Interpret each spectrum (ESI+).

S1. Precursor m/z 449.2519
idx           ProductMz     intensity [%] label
1             55.0546       3             C4H7+
2             59.0493       4             C3H7O+
3             81.0699       3             C6H9+
4             89.0597       4             C4H9O2+
5             93.0699       3             C7H9+
6             95.0855       3             C7H11+
7             97.1011       3             C7H13+
8             99.0439       3             C5H7O2+
9             107.0852      4             C8H11+
10            109.0645      2             C7H9O+
11            123.0801      3             C8H11O+
12            125.0961      7             C8H13O+
13            133.0860      3             C6H13O3+
14            139.0502      3
15            149.0958      3             C10H13O+
16            189.1125      5             C9H17O4+
17            191.1046      4             C10H16NaO2+
18            193.1200      9             C10H18NaO2+
19            227.1276      10            C12H19O4+
20            245.1372      4
21            249.1098      4             C12H18NaO4+
22            249.1470      3             C13H22NaO3+
23            307.1519      6             C15H24NaO5+ loss of C8H14O2
24            333.1659      3
25            349.2003      4             C20H29O5+ loss of C3H9NaO2
26            415.2329      8
27            431.2427      5
28            449.2508      100           C23H38NaO7+ (precursor)
Annotation: C23H38NaO7+; most likely C23H38O7 as [M+Na]+. No structure assigned. Retention time: 297 s.

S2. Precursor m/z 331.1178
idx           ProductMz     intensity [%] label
1             57.0702       6             C4H9+
2             69.0699       6             C5H9+
3             81.0698       9             C6H9+
4             83.0855       5             C6H11+
5             85.1014       6             C6H13+
6             95.0854       8             C7H11+
7             97.1014       5             C7H13+
8             100.0755      6
9             107.0856      6             C8H11+
10            109.1012      8             C8H13+
11            111.0441      8             C6H7O2+
12            113.0959      6             C7H13O+
13            121.1012      5             C9H13+
14            125.0958      5             C8H13O+
15            128.0706      16
16            137.0598      5             C8H9O2+ loss of C10H10O4
17            149.0598      13            C9H9O2+ loss of C9H10O4
18            183.0798      5             C13H11O+ loss of C5H8O5
19            185.1173      6
20            211.0755      9             C14H11O2+ loss of C4H8O4
21            225.0902      5             C15H13O2+ loss of C3H6O4
22            243.1006      5             C15H15O3+ loss of C3H4O3
23            253.0860      5             C16H13O3+ loss of C2H6O3
24            271.0971      6             C16H15O4+ loss of C2H4O2
25            277.2166      9
26            295.2263      17
27            312.2174      7
28            331.1174      100           C18H19O6+ (precursor)
Annotation: C18H19O6+; most likely C18H18O6 as [M+H]+. No structure assigned. A better scan would help confirm this. Retention time: 297 s.
Chance of each structure for C18H18O6 [M+H]+: COc1cc(C(C=O)=Cc2cc(OC)c(O)c(OC)c2)ccc1O (in silico): 0.07; Dehydrodiveratraldehyde, COc1cc(C=O)cc(-c2cc(C=O)cc(OC)c2OC)c1OC: 0.03; other: 0.90

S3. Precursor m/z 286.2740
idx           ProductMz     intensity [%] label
1             55.0545       3             C4H7+
2             57.0701       1             C4H9+
3             69.0335       1             C4H5O+
4             69.0699       3             C5H9+
5             81.0699       1             C6H9+
6             83.0490       2             C5H7O+
7             83.0853       1
8             87.0441       2             C4H7O2+ loss of C13H29N
9             88.0474       1
10            93.0697       1
11            95.0855       1             C7H11+ loss of C10H25NO2
12            97.0648       1
13            101.0597      10            C5H9O2+ loss of C12H27N
14            107.0854      1
15            113.0596      22            C6H9O2+ loss of C11H27N
16            115.0388      1
17            116.0704      1
18            123.1165      1
19            135.1164      1
20            136.1199      1
21            146.1174      1
22            153.1274      1
23            154.1308      1
24            158.1903      2             C10H24N+ loss of C7H12O2
25            186.2216      9             C12H28N+ loss of C5H8O2
26            187.2250      1
27            251.2002      1
28            286.2742      100           C17H36NO2+ (precursor)
Annotation: C17H36NO2+; most likely C17H36NO2 as [M]+. No structure assigned. Retention time: 293 s.
Chance of each structure for C17H36NO2 [M]+: CCCCCCCCCC[N+](C)(C)CCCCC(=O)O (in silico): 0.11; other: 0.89

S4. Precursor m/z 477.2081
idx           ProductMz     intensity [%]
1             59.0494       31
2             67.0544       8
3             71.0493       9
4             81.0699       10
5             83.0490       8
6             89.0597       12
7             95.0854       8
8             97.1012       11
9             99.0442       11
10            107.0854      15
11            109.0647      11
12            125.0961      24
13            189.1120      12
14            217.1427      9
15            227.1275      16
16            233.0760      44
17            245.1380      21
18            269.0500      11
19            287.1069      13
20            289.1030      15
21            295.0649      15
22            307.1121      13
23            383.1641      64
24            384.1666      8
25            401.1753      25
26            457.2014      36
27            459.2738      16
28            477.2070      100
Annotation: Mass differences fit HF to 457.2014. Small ions: 125.0961 C8H13O+, 109.0647 C7H9O+, 107.0854 C8H11+, 99.0442 C5H7O2+, 97.1012 C7H13+, 95.0854 C7H11+, 89.0597 C4H9O2+, 83.0490 C5H7O+, 81.0699 C6H9+, 71.0493 C4H7O+, 67.0544 C5H7+, 59.0494 C3H7O+. Possible markers: 89.0597 (polyethylene glycol unit). No confident formula. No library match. Retention time: 291 s.

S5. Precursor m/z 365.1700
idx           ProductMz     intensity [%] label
1             141.0886      1             C6H14NaO2+
2             146.9817      23            C2H5NaO4P+
3             164.9922      5             C2H7NaO5P+
4             188.0087      1
5             203.0442      2             C6H13NaO4P+ loss of C8H18O3
6             221.0548      2             C6H15NaO5P+ loss of C8H16O2
7             247.0705      15            C8H17NaO5P+ loss of C6H14O2
8             248.0745      1
9             265.0811      25            C8H19NaO6P+ loss of C6H12O
10            266.0842      1
11            321.1430      3             C12H27NaO6P+ loss of C2H4O
12            365.1686      100           C14H31NaO7P+ (precursor)
Annotation: Likely bis(2-butoxyethyl) 2-hydroxyethyl phosphate, CCCCOCCOP(=O)(OCCO)OCCOCCCC (C14H31O7P, [M+Na]+). Retention time: 297 s.
Chance of each structure for C14H31O7P [M+Na]+: bis(2-butoxyethyl) 2-hydroxyethyl phosphate, CCCCOCCOP(=O)(OCCO)OCCOCCCC: 0.74; other: 0.26

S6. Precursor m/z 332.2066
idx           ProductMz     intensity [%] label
1             57.0701       17            C4H9+
2             67.0542       16            C5H7+
3             69.0699       18            C5H9+
4             81.0699       41            C6H9+
5             85.0647       29            C5H9O+
6             91.0542       20            C7H7+
7             93.0696       22            C7H9+
8             95.0491       17            C6H7O+
9             95.0854       33            C7H11+
10            99.0441       16            C5H7O2+
11            107.0855      23            C8H11+
12            109.0650      21            C7H9O+
13            109.1010      25            C8H13+
14            113.0595      16            C6H9O2+
15            121.1010      15            C9H13+
16            125.0960      31            C8H13O+
17            127.0754      76            C7H11O2+
18            133.1014      23            C10H13+ loss of C6H17NO6
19            137.0598      75            C8H9O2+ loss of C8H21NO4
20            147.1168      18            C11H15+ loss of C5H15NO6
21            149.0596      100           C9H9O2+ loss of C7H21NO4
22            149.0961      18            C10H13O+ loss of C6H17NO5
23            167.0702      89            C9H11O3+ loss of C7H19NO3
24            189.1121      77            C9H17O4+ loss of C7H13NO2
25            203.1068      52            C13H15O2+ loss of C3H15NO4
26            288.0995      46
27            301.1069      18
28            315.1935      18
Annotation: C16H30NO6+; most likely C16H26O6 as [M+NH4]+. No structure assigned. Retention time: 293 s.

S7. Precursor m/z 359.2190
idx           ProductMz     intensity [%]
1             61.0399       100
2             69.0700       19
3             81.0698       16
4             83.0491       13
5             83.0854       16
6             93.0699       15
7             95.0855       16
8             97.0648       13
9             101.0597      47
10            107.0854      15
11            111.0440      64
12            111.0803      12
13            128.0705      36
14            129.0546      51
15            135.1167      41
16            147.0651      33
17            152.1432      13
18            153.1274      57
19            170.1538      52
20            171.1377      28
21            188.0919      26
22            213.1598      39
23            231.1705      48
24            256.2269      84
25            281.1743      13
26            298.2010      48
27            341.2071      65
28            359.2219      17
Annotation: Small ions: 171.1377 C10H19O2+, 170.1538 C10H20NO+, 153.1274 C10H17O+, 152.1432 C10H18N+, 147.0651 C6H11O4+, 135.1167 C10H15+, 129.0546 C6H9O3+, 128.0705 C6H10NO2+, 111.0803 C7H11O+, 111.0440 C6H7O2+, 107.0854 C8H11+, 101.0597 C5H9O2+, 97.0648 C6H9O+, 95.0855 C7H11+, 93.0699 C7H9+, 83.0854 C6H11+, 83.0491 C5H7O+, 81.0698 C6H9+, 69.0700 C5H9+. No confident formula. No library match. Retention time: 290 s.

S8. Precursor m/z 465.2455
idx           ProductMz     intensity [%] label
1             55.0545       6             C4H7+
2             59.0495       11            C3H7O+
3             73.0649       11            C4H9O+
4             80.0233       7
5             81.0699       8             C6H9+
6             87.0441       8             C4H7O2+
7             89.0597       8             C4H9O2+
8             95.0856       7             C7H11+
9             99.0441       6             C5H7O2+
10            107.0856      10            C8H11+
11            109.1012      6             C8H13+
12            121.0648      5             C8H9O+
13            123.0416      31            C5H8NaO2+
14            125.0960      9             C8H13O+
15            133.0862      5             C6H13O3+
16            149.0576      5             C7H10NaO2+
17            163.0740      6
18            165.0903      6             C10H13O2+
19            209.1150      8             C10H18NaO3+
20            223.0952      6
21            249.1080      9
22            249.1466      6             C13H22NaO3+
23            251.1253      13            C12H20NaO4+
24            265.1409      6             C13H22NaO4+
25            349.1991      5             C18H30NaO5+ loss of C5H8O3
26            405.2259      5
27            447.2351      7             C23H36NaO7+ loss of H2O
28            465.2435      100           C23H38NaO8+ (precursor)
Annotation: C23H38NaO8+; most likely C23H38O8 as [M+Na]+. No structure assigned. A better scan would help confirm this. Retention time: 295 s.

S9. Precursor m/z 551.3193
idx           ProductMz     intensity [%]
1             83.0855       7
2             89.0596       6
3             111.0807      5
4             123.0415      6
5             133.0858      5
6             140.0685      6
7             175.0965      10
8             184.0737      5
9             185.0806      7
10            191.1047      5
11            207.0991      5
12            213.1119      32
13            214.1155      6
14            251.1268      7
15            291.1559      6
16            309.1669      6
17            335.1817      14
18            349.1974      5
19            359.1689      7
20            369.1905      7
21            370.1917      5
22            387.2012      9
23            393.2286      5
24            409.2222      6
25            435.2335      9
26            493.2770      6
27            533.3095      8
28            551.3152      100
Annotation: Mass differences fit H2O to 533.3095. Small ions: 133.0858 C6H13O3+, 111.0807 C7H11O+, 89.0596 C4H9O2+, 83.0855 C6H11+. Possible markers: 89.0596 (polyethylene glycol unit). No confident formula. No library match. Retention time: 290 s.

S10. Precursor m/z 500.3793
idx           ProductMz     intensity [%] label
1             57.0338       8             C3H5O+
2             59.0494       100           C3H7O+
3             99.0803       2
4             101.0961      2
5             115.0753      5             C6H11O2+
6             117.0909      50            C6H13O2+
7             175.1328      23            C9H19O3+
8             233.1745      8             C12H25O4+
9             483.3528      6             C24H51O9+ loss of NH3
Annotation: Likely PPG (8), CC(O)COC(C)COC(C)COC(C)COC(C)COC(C)COC(C)COC(C)CO (C24H50O9, [M+NH4]+). Retention time: 292 s.
Chance of each structure for C24H50O9 [M+NH4]+: PPG (8), CC(O)COC(C)COC(C)COC(C)COC(C)COC(C)COC(C)COC(C)CO: 0.72; CC(O)COC(C)COC(C)COC(C)COCC(C)OCC(C)OCC(C)OCC(C)O: 0.06; other: 0.22

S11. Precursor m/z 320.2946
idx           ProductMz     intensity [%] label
1             57.0700       1
2             58.0654       6             C3H8N+
3             69.0699       2             C5H9+
4             81.0698       1             C6H9+
5             83.0855       1             C6H11+
6             85.1011       1             C6H13+
7             91.0542       26            C7H7+
8             92.0575       1
9             95.0859       1             C7H11+
10            97.0648       1
11            97.1011       1             C7H13+
12            107.0856      1
13            109.0647      1
14            109.1010      1
15            113.0960      2             C7H13O+
16            119.0855      1
17            121.1010      1             C9H13+ loss of C12H25NO
18            123.0799      1
19            127.0752      1
20            133.1013      1
21            136.1121      1
22            183.1743      1
23            212.2371      5             C14H30N+ loss of C7H8O
24            228.2321      14            C14H30NO+ loss of C7H8
25            229.2356      1
26            279.0938      4
27            303.1946      1
28            320.2946      100           C21H38NO+ (precursor)
Annotation: C21H38NO+; most likely C21H38NO as [M]+. No structure assigned. Likely class: Benzene and substituted derivatives. Retention time: 298 s.
Chance of each structure for C21H38NO [M]+: benzyl-(12-hydroxydodecyl)-dimethylazanium, C[N+](C)(CCCCCCCCCCCCO)Cc1ccccc1: 0.30; benzyl-(2-hydroxydodecyl)-dimethylazanium, CCCCCCCCCCC(O)C[N+](C)(C)Cc1ccccc1: 0.12; benzyl-(11-hydroxydodecyl)-dimethylazanium, CC(O)CCCCCCCCCC[N+](C)(C)Cc1ccccc1: 0.10; other: 0.48

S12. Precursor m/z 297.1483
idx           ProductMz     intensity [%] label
1             57.0701       2
2             71.0856       2
3             81.0699       3
4             83.0854       2
5             95.0855       3
6             107.0491      100           C7H7O+ loss of C12H14O2
7             107.0854      2
8             108.0524      4
9             109.1011      2
10            133.0647      16            C9H9O+ loss of C10H12O2
11            256.2633      10
12            261.1844      2
13            279.2318      3
Annotation: C19H21O3+; most likely C19H20O3 as [M+H]+. No structure assigned. Retention time: 295 s.
Chance of each structure for C19H20O3 [M+H]+: Platyphyllenone, O=C(C=CCCc1ccc(O)cc1)CCc1ccc(O)cc1: 0.35; other: 0.65

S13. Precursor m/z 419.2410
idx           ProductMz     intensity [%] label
1             57.0702       4             C4H9+
2             67.0544       2             C5H7+
3             71.0856       9             C5H11+
4             81.0699       3             C6H9+
5             83.0855       3             C6H11+
6             85.1013       6             C6H13+
7             95.0855       12            C7H11+
8             97.1012       5             C7H13+
9             99.0443       3             C5H7O2+
10            107.0855      4             C8H11+
11            109.1014      4             C8H13+
12            125.0961      9             C8H13O+
13            149.0235      11            C8H5O3+
14            159.1013      3             C8H15O3+
15            167.0703      4             C9H11O3+
16            167.1067      12            C10H15O2+
17            168.1095      3
18            189.1122      9             C9H17O4+
19            209.0786      9             C9H14NaO4+
20            213.1118      6             C11H17O4+
21            215.1277      13            C11H19O4+
22            227.1276      18            C12H19O4+ loss of C10H17NaO2
23            229.1433      3             C12H21O4+ loss of C10H15NaO2
24            231.1223      3             C11H19O5+ loss of C11H17NaO
25            245.1382      14            C12H21O5+ loss of C10H15NaO
26            385.2215      18
27            401.2290      3             C22H34NaO5+ loss of H2O
28            419.2398      100           C22H36NaO6+ (precursor)
Annotation: Tentative composition C22H36NaO6+. A better scan would help confirm this. Retention time: 288 s.

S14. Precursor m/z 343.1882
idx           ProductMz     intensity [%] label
1             55.0546       39            C4H7+
2             57.0702       100           C4H9+
3             59.0494       9             C3H7O+
4             76.0393       8
5             81.0699       7             C6H9+
6             83.0855       43            C6H11+
7             89.0597       10            C4H9O2+
8             93.0698       5             C7H9+
9             95.0855       12            C7H11+
10            97.1012       6             C7H13+
11            98.9841       51            H4O4P+
12            101.0961      54            C6H13O+
13            105.0334      7             C7H5O+
14            107.0854      5             C8H11+
15            109.1014      5             C8H13+
16            124.9998      20            C2H6O4P+
17            125.0961      10            C8H13O+
18            143.0103      59            C2H8O5P+
19            163.0752      15            C10H11O2+ loss of C4H21O5P
20            169.0260      5             C4H10O5P+ loss of C10H22O2
21            187.0364      7             C4H12O6P+ loss of C10H20O
22            189.1121      15            C9H17O4+ loss of C5H15O3P
23            199.0729      23            C6H16O5P+ loss of C8H16O2
24            228.1230      5
25            243.0990      85            C8H20O6P+ loss of C6H12O
26            249.1847      8
27            261.1847      5
28            343.1857      23            C14H32O7P+ (precursor)
Annotation: [M+H]+ of C14H31O7P; a weak lead is bis(2-butoxyethyl) 2-hydroxyethyl phosphate, CCCCOCCOP(=O)(OCCO)OCCOCCCC or something close to it. Likely class: Organic phosphoric acids and derivatives. Retention time: 295 s.
Chance of each structure for C14H31O7P [M+H]+: bis(2-butoxyethyl) 2-hydroxyethyl phosphate, CCCCOCCOP(=O)(OCCO)OCCOCCCC: 0.23; CCCCOCCOCCOP(=O)(O)OCCOCCCC (in silico): 0.05; other: 0.72

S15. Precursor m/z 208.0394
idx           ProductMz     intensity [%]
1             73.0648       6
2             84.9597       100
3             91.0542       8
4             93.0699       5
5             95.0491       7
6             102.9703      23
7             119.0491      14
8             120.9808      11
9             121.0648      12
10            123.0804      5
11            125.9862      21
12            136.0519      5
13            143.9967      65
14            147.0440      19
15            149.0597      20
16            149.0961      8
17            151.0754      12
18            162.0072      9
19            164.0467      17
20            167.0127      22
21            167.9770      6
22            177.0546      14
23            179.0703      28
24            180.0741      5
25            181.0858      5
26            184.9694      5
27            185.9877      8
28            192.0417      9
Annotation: Likely calcium adduct ion: CaC7H10N3O2+. Retention time: 298 s.

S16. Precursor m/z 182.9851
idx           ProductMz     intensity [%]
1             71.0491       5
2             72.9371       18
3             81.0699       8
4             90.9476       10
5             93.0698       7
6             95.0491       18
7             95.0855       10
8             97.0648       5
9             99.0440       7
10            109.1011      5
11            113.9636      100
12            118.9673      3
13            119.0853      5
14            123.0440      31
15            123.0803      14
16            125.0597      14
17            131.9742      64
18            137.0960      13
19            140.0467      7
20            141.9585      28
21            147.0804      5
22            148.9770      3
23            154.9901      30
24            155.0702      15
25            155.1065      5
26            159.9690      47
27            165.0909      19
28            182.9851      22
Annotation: Likely iron adduct ion: FeC5H7N2O2+. Retention time: 294 s.

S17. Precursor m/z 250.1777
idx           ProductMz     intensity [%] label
1             57.0701       10            C4H9+ loss of C9H16NNaO2
2             59.0494       64            C3H7O+ loss of C10H18NNaO
3             60.0527       3
4             81.0698       3             C6H9+ loss of C7H16NNaO2
5             85.0648       2
6             91.0542       2
7             93.0697       3
8             95.0854       3             C7H11+ loss of C6H14NNaO2
9             107.0491      3
10            107.0856      3             C8H11+ loss of C5H14NNaO2
11            109.0644      2
12            109.1008      2
13            115.1118      5             C7H15O+ loss of C6H10NNaO
14            117.0909      3
15            121.1013      4             C9H13+ loss of C4H12NNaO2
16            123.0806      2
17            133.1011      2
18            135.0809      2
19            145.1008      2
20            147.1169      2
21            149.0961      2
22            163.1120      2
23            173.1532      2
24            177.0560      2
25            186.0617      2
26            232.0754      5
27            233.1526      2
28            250.1776      100           C13H25NNaO2+ (precursor)
Annotation: [M+Na]+ of C13H25NO2; a weak lead is 13-aminotridec-8-enoic acid, NCCCCC=CCCCCCCC(=O)O or something close to it. Likely class: Fatty Acyls. This ion alone may not settle the call. Retention time: 294 s.

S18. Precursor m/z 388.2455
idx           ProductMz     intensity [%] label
1             55.0545       42            C4H7+
2             57.0702       35            C4H9+
3             67.0544       23            C5H7+
4             69.0699       24            C5H9+
5             81.0700       32            C6H9+
6             83.0855       50            C6H11+
7             89.0597       38            C4H9O2+
8             90.0914       19
9             93.0699       28            C7H9+
10            95.0855       25            C7H11+
11            97.1013       56            C7H13+
12            98.9841       18            H4O4P+
13            101.0598      29            C5H9O2+
14            101.0961      27            C6H13O+
15            107.0853      33            C8H11+
16            109.1013      17            C8H13+
17            111.0802      20            C7H11O+
18            121.1012      20            C9H13+
19            124.9999      18            C2H6O4P+
20            125.0960      93            C8H13O+
21            133.0859      26            C6H13O3+
22            143.0105      29            C2H8O5P+
23            143.1067      18            C8H15O2+
24            153.0909      21            C9H13O2+
25            189.1121      100           C9H17O4+ loss of C7H22NO3P
26            243.0991      86            C8H20O6P+ loss of C8H19NO
27            343.1879      93            C14H32O7P+ loss of C2H7N
28            370.2621      30
Annotation: C16H39NO7P+; most likely C16H35O7P as [M+NH4]+. No structure assigned. A better scan would help confirm this. Retention time: 298 s.

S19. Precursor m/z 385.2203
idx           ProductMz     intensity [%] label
1             55.0545       9             C4H7+
2             67.0543       18            C5H7+
3             69.0699       9             C5H9+
4             71.0492       6             C4H7O+
5             79.0542       6             C6H7+
6             81.0699       12            C6H9+
7             83.0854       26            C6H11+
8             88.0757       14
9             93.0699       7             C7H9+
10            95.0855       100           C7H11+
11            97.0648       8             C6H9O+
12            97.1011       36            C7H13+
13            99.0440       17            C5H7O2+
14            107.0854      12            C8H11+
15            109.1011      19            C8H13+
16            111.0803      13            C7H11O+
17            123.0805      9             C8H11O+
18            123.1166      6             C9H15+
19            125.0960      46            C8H13O+
20            153.0910      5             C9H13O2+
21            159.1016      17            C8H15O3+
22            171.1022      5             C9H15O3+
23            175.0965      10            C8H15O4+
24            189.1121      39            C9H17O4+ loss of C11H16O3
25            213.1119      5             C11H17O4+ loss of C9H16O3
26            227.1274      21            C12H19O4+ loss of C8H14O3
27            282.2425      69
28            385.2238      81            C20H33O7+ (precursor)
Annotation: Tentative composition C20H33O7+. This ion alone may not settle the call. Retention time: 289 s.

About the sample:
Mass spectrometer: Q Exactive
Run type: pooled QC
Method: C18 positive ESI Q Exactive Plus
Project: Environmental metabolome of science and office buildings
Tags: built environment
